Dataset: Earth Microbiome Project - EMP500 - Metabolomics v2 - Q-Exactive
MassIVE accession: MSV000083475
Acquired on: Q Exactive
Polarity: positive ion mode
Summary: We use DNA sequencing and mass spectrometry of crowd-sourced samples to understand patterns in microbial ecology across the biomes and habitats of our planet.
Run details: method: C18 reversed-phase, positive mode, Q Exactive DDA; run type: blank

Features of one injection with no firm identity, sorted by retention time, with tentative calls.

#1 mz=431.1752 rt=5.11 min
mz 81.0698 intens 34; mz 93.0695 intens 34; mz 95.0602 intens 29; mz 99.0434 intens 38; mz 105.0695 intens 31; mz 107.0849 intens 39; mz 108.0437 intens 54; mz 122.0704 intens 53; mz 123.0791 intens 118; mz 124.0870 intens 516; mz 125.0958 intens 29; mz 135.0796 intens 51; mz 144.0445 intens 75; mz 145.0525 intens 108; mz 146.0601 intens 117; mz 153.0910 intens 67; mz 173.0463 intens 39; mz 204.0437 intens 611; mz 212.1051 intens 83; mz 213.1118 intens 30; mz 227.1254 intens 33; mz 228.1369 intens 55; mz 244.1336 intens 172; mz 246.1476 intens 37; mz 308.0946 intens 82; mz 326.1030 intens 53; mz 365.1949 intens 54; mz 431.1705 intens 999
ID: Small ions: 153.0910 C9H13O2+, 124.0870 C6H10N3+, 107.0849 C8H11+, 105.0695 C8H9+, 93.0695 C7H9+, 81.0698 C6H9+. No formula scored well. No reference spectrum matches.

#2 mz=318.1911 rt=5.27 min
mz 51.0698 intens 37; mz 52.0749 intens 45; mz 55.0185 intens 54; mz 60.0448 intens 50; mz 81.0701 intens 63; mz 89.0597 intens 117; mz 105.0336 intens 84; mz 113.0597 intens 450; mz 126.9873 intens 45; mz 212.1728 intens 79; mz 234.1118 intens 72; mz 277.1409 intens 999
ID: Tentative composition C15H28NO6+. Another ion of the same compound would help confirm this.

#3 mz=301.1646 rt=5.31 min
mz 55.0184 intens 367 (C3H3O+); mz 69.0702 intens 48 (C5H9+); mz 71.0497 intens 32; mz 71.0859 intens 74 (C5H11+); mz 79.0544 intens 67 (C6H7+); mz 81.0699 intens 57 (C6H9+); mz 83.0857 intens 34; mz 93.0698 intens 32; mz 95.0857 intens 98 (C7H11+); mz 97.0647 intens 32; mz 99.0806 intens 64 (C6H11O+); mz 105.0335 intens 33; mz 105.0703 intens 42 (C8H9+ (loss of C7H16O6)); mz 107.0853 intens 36; mz 113.0597 intens 999 (C6H9O2+ (loss of C9H16O4)); mz 119.0854 intens 37; mz 121.1011 intens 39; mz 131.0854 intens 37; mz 133.1007 intens 33; mz 157.1019 intens 33; mz 159.1170 intens 51 (C12H15+ (loss of C3H10O6)); mz 173.1320 intens 52 (C13H17+ (loss of C2H8O6)); mz 189.1270 intens 34; mz 283.1690 intens 31
ID: Likely formula C15H24O6 ([M+H]+, ion C15H25O6+).
Ranked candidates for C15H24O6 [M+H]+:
  2-[2-(2-prop-2-enoyloxypropoxy)propoxy]propyl prop-2-enoate, C=CC(=O)OCC(C)OCC(C)OCC(C)OC(=O)C=C 0.21
  C=CC(=O)OC(C)COCC(C)OCC(C)OC(=O)C=C 0.08
  C=CC(=O)OC(C)COCC(C)OC(=CC(C)C)C(=O)O 0.08
  C=CC(=O)OCC(C)OC(C)COCC(C)OC(=O)C=C 0.05
  3-[2-(2-prop-2-enoyloxypropoxy)propoxy]propyl prop-2-enoate, C=CC(=O)OCCCOCC(C)OCC(C)OC(=O)C=C 0.03
  other 0.55

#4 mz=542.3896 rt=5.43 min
mz 59.0496 intens 79 (C3H7O+); mz 69.0701 intens 81 (C5H9+); mz 83.0858 intens 41 (C6H11+); mz 89.0596 intens 217 (C4H9O2+); mz 97.1012 intens 66 (C7H13+); mz 101.0597 intens 999 (C5H9O2+); mz 111.1168 intens 77 (C8H15+); mz 117.0911 intens 34; mz 133.0859 intens 160 (C6H13O3+); mz 177.1120 intens 42 (C8H17O4+); mz 327.2009 intens 64 (C14H31O8+)
ID: Tentative composition C26H56NO10+.

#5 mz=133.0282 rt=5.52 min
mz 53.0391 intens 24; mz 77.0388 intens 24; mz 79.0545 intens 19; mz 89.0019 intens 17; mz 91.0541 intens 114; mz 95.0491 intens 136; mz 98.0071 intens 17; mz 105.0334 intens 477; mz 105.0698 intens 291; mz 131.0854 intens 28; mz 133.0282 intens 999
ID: Tentative composition C8H5O2+. The call may need more than this one scan.

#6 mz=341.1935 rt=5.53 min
mz 55.0545 intens 11 (C4H7+); mz 67.0544 intens 25 (C5H7+); mz 71.0858 intens 10 (C5H11+); mz 81.0700 intens 35 (C6H9+); mz 93.0697 intens 14 (C7H9+); mz 95.0852 intens 37 (C7H11+); mz 105.0334 intens 154 (C7H5O+); mz 105.0697 intens 17 (C8H9+); mz 107.0852 intens 15 (C8H11+); mz 109.1014 intens 40 (C8H13+); mz 119.0856 intens 12 (C9H11+); mz 123.0803 intens 37 (C8H11O+); mz 125.0955 intens 13 (C8H13O+); mz 133.1011 intens 15 (C10H13+); mz 137.0958 intens 13 (C9H13O+); mz 141.0914 intens 13 (C8H13O2+); mz 149.0595 intens 126 (C9H9O2+ (loss of C7H21NaO4)); mz 151.0755 intens 18 (C9H11O2+ (loss of C7H19NaO4)); mz 155.1062 intens 10 (C9H15O2+ (loss of C7H15NaO4)); mz 159.1167 intens 13 (C12H15+ (loss of C4H15NaO6)); mz 161.1324 intens 11 (C12H17+ (loss of C4H13NaO6)); mz 163.0754 intens 68 (C10H11O2+ (loss of C6H19NaO4)); mz 169.0856 intens 11 (C9H13O3+ (loss of C7H17NaO3)); mz 187.0965 intens 19 (C9H15O4+ (loss of C7H15NaO2)); mz 269.1353 intens 127 (C12H22NaO5+ (loss of C4H8O)); mz 285.1292 intens 22; mz 305.2102 intens 12; mz 341.1933 intens 999 (C16H30NaO6+ (precursor))
ID: Likely formula C16H30O6 ([M+Na]+, ion C16H30NaO6+).

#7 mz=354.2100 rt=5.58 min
mz 55.0547 intens 45 (C4H7+); mz 57.0704 intens 30 (C4H9+); mz 67.0546 intens 67 (C5H7+); mz 69.0703 intens 62 (C5H9+); mz 79.0542 intens 51 (C6H7+); mz 81.0700 intens 106 (C6H9+); mz 83.0856 intens 34 (C6H11+); mz 91.0542 intens 51 (C7H7+); mz 93.0699 intens 102 (C7H9+); mz 95.0855 intens 78 (C7H11+); mz 99.0264 intens 35 (C5H7S+); mz 105.0697 intens 40 (C8H9+); mz 107.0855 intens 47 (C8H11+); mz 109.1013 intens 34 (C8H13+); mz 111.0261 intens 36 (C6H7S+); mz 119.0855 intens 58 (C9H11+); mz 121.1011 intens 59 (C9H13+); mz 131.0853 intens 23 (C10H11+); mz 133.1010 intens 36 (C10H13+); mz 135.1166 intens 34 (C10H15+); mz 145.1010 intens 23 (C11H13+); mz 149.1317 intens 26 (C11H17+); mz 161.1321 intens 24 (C12H17+ (loss of C7H15NO3S)); mz 171.1169 intens 25 (C13H15+ (loss of C6H17NO3S)); mz 265.1978 intens 31 (C17H29S+ (loss of C2H3NO3)); mz 277.2166 intens 33 (C18H29O2+ (loss of CH3NOS)); mz 336.1985 intens 155 (C19H30NO2S+ (loss of H2O)); mz 354.2093 intens 999 (C19H32NO3S+ (precursor))
ID: Tentative composition C19H32NO3S+.

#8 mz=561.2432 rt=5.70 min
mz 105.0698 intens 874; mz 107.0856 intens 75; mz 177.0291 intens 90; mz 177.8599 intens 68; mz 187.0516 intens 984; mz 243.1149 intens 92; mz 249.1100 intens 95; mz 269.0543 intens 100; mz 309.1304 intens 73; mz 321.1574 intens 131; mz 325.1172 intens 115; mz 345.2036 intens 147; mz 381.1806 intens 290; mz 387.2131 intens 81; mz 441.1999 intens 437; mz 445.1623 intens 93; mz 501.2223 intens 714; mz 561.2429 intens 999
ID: Losses from the precursor: C2H4O2 to 501.2223, C6H12O6 to 381.1806. Small ions: 107.0856 C8H11+, 105.0698 C8H9+. No formula scored well. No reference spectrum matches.

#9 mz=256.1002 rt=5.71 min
mz 57.0703 intens 57 (C4H9+ (loss of C8H9NO3S)); mz 71.0858 intens 40 (C5H11+ (loss of C7H7NO3S)); mz 126.0007 intens 32; mz 144.1746 intens 182; mz 172.2056 intens 35; mz 182.0633 intens 62 (C9H12NOS+ (loss of C3H6O2)); mz 210.0582 intens 999 (C10H12NO2S+ (loss of C2H6O)); mz 238.0897 intens 31; mz 256.0999 intens 69 (C12H18NO3S+ (precursor))
ID: Tentative composition C12H18NO3S+.

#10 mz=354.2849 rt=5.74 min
mz 57.0704 intens 37; mz 59.0496 intens 187 (C3H7O+); mz 87.0441 intens 99 (C4H7O2+); mz 101.0961 intens 43 (C6H13O+); mz 103.0753 intens 999 (C5H11O2+); mz 105.0334 intens 80 (C7H5O+); mz 119.0704 intens 42 (C5H11O3+); mz 149.0597 intens 221; mz 336.1990 intens 176
ID: Tentative composition C17H40NO6+.
Ranked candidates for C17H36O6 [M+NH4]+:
  CCCCOCCOCCOCOCCOCCOCCCC 0.34
  other 0.66

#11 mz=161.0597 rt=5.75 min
mz 55.0183 intens 19 (C3H3O+ (loss of C7H6O)); mz 56.9652 intens 13; mz 67.0546 intens 16; mz 79.0543 intens 25 (C6H7+ (loss of C4H2O2)); mz 81.0699 intens 33; mz 91.0543 intens 86 (C7H7+ (loss of C3H2O2)); mz 93.0700 intens 17; mz 105.0335 intens 62 (C7H5O+ (loss of C3H4O)); mz 105.0698 intens 218 (C8H9+ (loss of C2O2)); mz 115.0541 intens 92 (C9H7+ (loss of CH2O2)); mz 117.0698 intens 123 (C9H9+ (loss of CO2)); mz 119.0854 intens 108; mz 125.0232 intens 17; mz 133.0647 intens 346 (C9H9O+ (loss of CO)); mz 133.1011 intens 75; mz 143.0491 intens 423 (C10H7O+ (loss of H2O)); mz 161.0597 intens 999 (C10H9O2+ (precursor))
ID: Likely formula C10H8O2 ([M+H]+, ion C10H9O2+).

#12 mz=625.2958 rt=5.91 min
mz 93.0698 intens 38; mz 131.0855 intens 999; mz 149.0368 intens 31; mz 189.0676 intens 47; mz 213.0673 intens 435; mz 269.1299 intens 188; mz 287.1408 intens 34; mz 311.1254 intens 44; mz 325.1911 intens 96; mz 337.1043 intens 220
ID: Small ions: 131.0855 C10H11+. No formula scored well. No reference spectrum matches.

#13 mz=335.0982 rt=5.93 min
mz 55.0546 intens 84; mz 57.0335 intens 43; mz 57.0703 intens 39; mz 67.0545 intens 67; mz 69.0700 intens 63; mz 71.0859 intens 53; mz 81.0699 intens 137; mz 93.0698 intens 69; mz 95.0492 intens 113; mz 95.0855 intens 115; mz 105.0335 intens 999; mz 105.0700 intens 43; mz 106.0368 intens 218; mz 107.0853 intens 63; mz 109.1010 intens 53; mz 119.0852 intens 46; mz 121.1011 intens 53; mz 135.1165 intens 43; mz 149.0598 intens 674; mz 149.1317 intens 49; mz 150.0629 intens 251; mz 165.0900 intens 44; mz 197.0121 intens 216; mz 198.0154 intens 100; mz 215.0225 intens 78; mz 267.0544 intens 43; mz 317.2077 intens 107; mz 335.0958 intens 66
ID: Tentative formulas, best first: C14H15N4O6+ (83% of fragment height). Top candidate: [M+H]+ of C14H14N4O6. If C14H15N4O6+: assigned ions: 165.0900 C10H13O2+, 149.0598 C9H9O2+, 119.0852 C9H11+, 107.0853 C8H11+, 105.0700 C8H9+, 105.0335 C7H5O+, 95.0855 C7H11+, 95.0492 C6H7O+, 93.0698 C7H9+, 81.0699 C6H9+, 69.0700 C5H9+, 67.0545 C5H7+, 57.0335 C3H5O+, 55.0546 C4H7+. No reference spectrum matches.

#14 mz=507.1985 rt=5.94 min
mz 55.0548 intens 65 (C4H7+); mz 69.0701 intens 64 (C5H9+); mz 71.0493 intens 80 (C4H7O+); mz 81.0701 intens 76 (C6H9+); mz 84.9639 intens 57; mz 93.0701 intens 75 (C7H9+); mz 95.0856 intens 73 (C7H11+); mz 105.0700 intens 71 (C8H9+); mz 107.0856 intens 117 (C8H11+); mz 109.1014 intens 89 (C8H13+); mz 121.1010 intens 63 (C9H13+); mz 125.0964 intens 100 (C8H13O+); mz 149.0600 intens 71 (C9H9O2+); mz 169.0851 intens 73 (C9H13O3+); mz 187.1502 intens 65; mz 299.2691 intens 83; mz 387.1968 intens 86; mz 507.1993 intens 999 (C27H32NaO8+ (precursor))
ID: Tentative composition C27H32NaO8+. Another ion of the same compound would help confirm this.

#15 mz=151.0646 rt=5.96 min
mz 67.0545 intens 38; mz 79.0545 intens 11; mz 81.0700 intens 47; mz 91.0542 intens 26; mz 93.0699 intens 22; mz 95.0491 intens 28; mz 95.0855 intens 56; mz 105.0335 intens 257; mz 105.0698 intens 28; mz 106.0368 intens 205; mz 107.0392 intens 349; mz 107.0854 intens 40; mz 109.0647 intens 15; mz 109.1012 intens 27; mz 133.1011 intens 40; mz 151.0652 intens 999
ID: Small ions: 105.0698 C8H9+, 95.0491 C6H7O+, 93.0699 C7H9+, 91.0542 C7H7+, 81.0700 C6H9+. No formula scored well. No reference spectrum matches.

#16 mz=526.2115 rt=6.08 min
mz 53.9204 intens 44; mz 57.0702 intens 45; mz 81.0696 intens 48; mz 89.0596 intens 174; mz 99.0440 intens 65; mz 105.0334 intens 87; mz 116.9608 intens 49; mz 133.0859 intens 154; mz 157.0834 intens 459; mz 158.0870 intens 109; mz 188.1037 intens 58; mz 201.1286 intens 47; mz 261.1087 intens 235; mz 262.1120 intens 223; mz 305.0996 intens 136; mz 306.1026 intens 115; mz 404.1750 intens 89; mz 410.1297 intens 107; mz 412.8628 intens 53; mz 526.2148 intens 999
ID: Tentative composition C27H34NaO9+. What was isolated is the M+1 isotope of that ion.

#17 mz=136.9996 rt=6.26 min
mz 55.0183 intens 215 (C3H3O+ (loss of H3O3P)); mz 55.9349 intens 63; mz 67.0546 intens 198; mz 73.0286 intens 69; mz 79.0543 intens 47; mz 81.0336 intens 33; mz 81.0700 intens 423; mz 91.0543 intens 84; mz 93.0697 intens 68; mz 95.0492 intens 42; mz 95.0854 intens 453; mz 98.9841 intens 233 (H4O4P+ (loss of C3H2)); mz 109.0048 intens 999 (C2H6O3P+ (loss of CO)); mz 109.0647 intens 43; mz 109.1010 intens 81; mz 119.0854 intens 48; mz 128.9505 intens 53; mz 136.9998 intens 242 (C3H6O4P+ (precursor))
ID: Tentatively 3-Phosphonopropionic acid, O=C(O)CCP(=O)(O)O (C3H7O5P, [M+H-H2O]+).
Ranked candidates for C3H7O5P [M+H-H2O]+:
  3-Phosphonopropionic acid, O=C(O)CCP(=O)(O)O 0.65
  other 0.35

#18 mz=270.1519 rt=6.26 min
mz 55.0546 intens 81 (C4H7+); mz 57.0703 intens 215 (C4H9+); mz 67.0545 intens 124 (C5H7+); mz 69.0702 intens 87 (C5H9+); mz 71.0858 intens 864 (C5H11+ (loss of C9H13NO2S)); mz 81.0700 intens 329 (C6H9+ (loss of C8H15NO2S)); mz 93.0699 intens 101 (C7H9+ (loss of C7H15NO2S)); mz 95.0855 intens 500 (C7H11+ (loss of C7H13NO2S)); mz 99.0803 intens 622 (C6H11O+ (loss of C8H13NOS)); mz 101.0055 intens 79 (C4H5OS+ (loss of C10H19NO)); mz 105.0697 intens 118 (C8H9+ (loss of C6H15NO2S)); mz 109.1012 intens 105 (C8H13+ (loss of C6H11NO2S)); mz 119.0853 intens 96 (C9H11+ (loss of C5H13NO2S)); mz 123.0803 intens 157 (C8H11O+ (loss of C6H13NOS)); mz 127.0581 intens 75 (C7H11S+ (loss of C7H13NO2)); mz 130.1588 intens 102 (C8H20N+ (loss of C6H4O2S)); mz 133.1013 intens 80 (C10H13+ (loss of C4H11NO2S)); mz 137.0958 intens 78 (C9H13O+ (loss of C5H11NOS)); mz 157.0676 intens 105 (C8H13OS+ (loss of C6H11NO)); mz 158.1907 intens 94; mz 171.0835 intens 186 (C9H15OS+ (loss of C5H9NO)); mz 172.2062 intens 79; mz 193.1577 intens 97 (C13H21O+ (loss of CH3NOS)); mz 209.1361 intens 65 (C13H21S+ (loss of CH3NO2)); mz 227.1462 intens 999 (C13H23OS+ (loss of HNCO)); mz 242.0839 intens 113; mz 252.2042 intens 130; mz 270.1525 intens 663 (C14H24NO2S+ (precursor))
ID: Likely formula C14H23NO2S ([M+H]+, ion C14H24NO2S+).

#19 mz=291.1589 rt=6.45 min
mz 57.0703 intens 43 (C4H9+); mz 59.0496 intens 36 (C3H7O+); mz 67.0546 intens 45 (C5H7+); mz 69.0702 intens 47 (C5H9+); mz 71.0858 intens 82 (C5H11+); mz 79.0545 intens 43 (C6H7+); mz 81.0700 intens 79 (C6H9+); mz 91.0541 intens 57 (C7H7+); mz 93.0699 intens 46 (C7H9+ (loss of C10H14O4)); mz 95.0854 intens 52 (C7H11+ (loss of C10H12O4)); mz 105.0697 intens 36 (C8H9+ (loss of C9H14O4)); mz 107.0853 intens 38 (C8H11+ (loss of C9H12O4)); mz 109.1013 intens 43 (C8H13+ (loss of C9H10O4)); mz 117.0697 intens 60 (C9H9+ (loss of C8H14O4)); mz 119.0855 intens 38 (C9H11+ (loss of C8H12O4)); mz 121.1011 intens 43 (C9H13+ (loss of C8H10O4)); mz 129.0696 intens 63 (C10H9+ (loss of C7H14O4)); mz 131.0855 intens 55 (C10H11+ (loss of C7H12O4)); mz 135.0439 intens 64 (C8H7O2+ (loss of C9H16O2)); mz 141.0698 intens 41 (C11H9+ (loss of C6H14O4)); mz 145.0646 intens 41 (C10H9O+ (loss of C7H14O3)); mz 151.1120 intens 49 (C10H15O+ (loss of C7H8O3)); mz 179.1067 intens 42 (C11H15O2+ (loss of C6H8O2)); mz 183.1166 intens 54 (C14H15+ (loss of C3H8O4)); mz 193.1223 intens 28 (C12H17O2+ (loss of C5H6O2)); mz 245.1898 intens 107; mz 263.2003 intens 39; mz 291.1593 intens 999 (C17H23O4+ (precursor))
ID: Tentative composition C17H23O4+.
